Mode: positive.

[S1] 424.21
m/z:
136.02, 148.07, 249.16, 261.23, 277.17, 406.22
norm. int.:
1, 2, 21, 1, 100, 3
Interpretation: Best ion formula, uncertain: C20H30N3O7+. The call may need more than this one scan. Observed at 32.4 min. Energy setting: 35.

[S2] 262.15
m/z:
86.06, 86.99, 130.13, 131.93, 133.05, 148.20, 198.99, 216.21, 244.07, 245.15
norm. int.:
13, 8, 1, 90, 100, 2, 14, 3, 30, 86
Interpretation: Best ion formula, uncertain: C12H24NO3S+. The call may need more than this one scan. Observed at 33.1 min. Energy setting: 35.

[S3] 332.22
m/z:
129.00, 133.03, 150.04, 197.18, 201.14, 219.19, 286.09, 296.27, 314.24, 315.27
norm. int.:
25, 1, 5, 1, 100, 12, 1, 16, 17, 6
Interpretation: Best ion formula, uncertain: C15H30N3O5+. The call may need more than this one scan. Observed at 33.6 min. Energy setting: 35.

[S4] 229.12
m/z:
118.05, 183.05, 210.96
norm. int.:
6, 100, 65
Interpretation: Best ion formula, uncertain: C10H17N2O4+. The call may need more than this one scan. Observed at 32.9 min. Energy setting: 35.
Candidates for C10H16N2O4 [M+H]+, with the chance of each: Pyroglutamylvaline, CC(C)C(NC(=O)C1CCC(=O)N1)C(=O)O, p=0.17; none of these, p=0.83

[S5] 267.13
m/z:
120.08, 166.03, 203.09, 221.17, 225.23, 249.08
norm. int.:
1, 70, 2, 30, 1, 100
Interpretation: Best ion formula, uncertain: C13H19N2O4+. The call may need more than this one scan. Observed at 32.6 min. Energy setting: 35.

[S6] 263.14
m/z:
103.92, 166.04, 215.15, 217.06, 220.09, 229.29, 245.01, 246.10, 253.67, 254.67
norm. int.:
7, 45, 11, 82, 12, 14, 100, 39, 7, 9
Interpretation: Best ion formula, uncertain: C14H19N2O3+. The call may need more than this one scan. Observed at 34.0 min. Energy setting: 35.

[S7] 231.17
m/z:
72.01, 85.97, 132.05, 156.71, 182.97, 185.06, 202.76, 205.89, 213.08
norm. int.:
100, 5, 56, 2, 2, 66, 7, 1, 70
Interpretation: Best ion formula, uncertain: C11H23N2O3+. The call may need more than this one scan. Observed at 33.0 min. Energy setting: 35.

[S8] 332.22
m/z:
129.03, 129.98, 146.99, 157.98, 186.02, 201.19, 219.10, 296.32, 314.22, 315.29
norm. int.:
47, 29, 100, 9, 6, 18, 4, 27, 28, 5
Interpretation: Best ion formula, uncertain: C15H30N3O5+. The call may need more than this one scan. Observed at 32.5 min. Energy setting: 35.

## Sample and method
Listed for the study as a whole: food metagenome, blank sample
Instrument: LTQ-FT (Thermo Fisher Scientific)
This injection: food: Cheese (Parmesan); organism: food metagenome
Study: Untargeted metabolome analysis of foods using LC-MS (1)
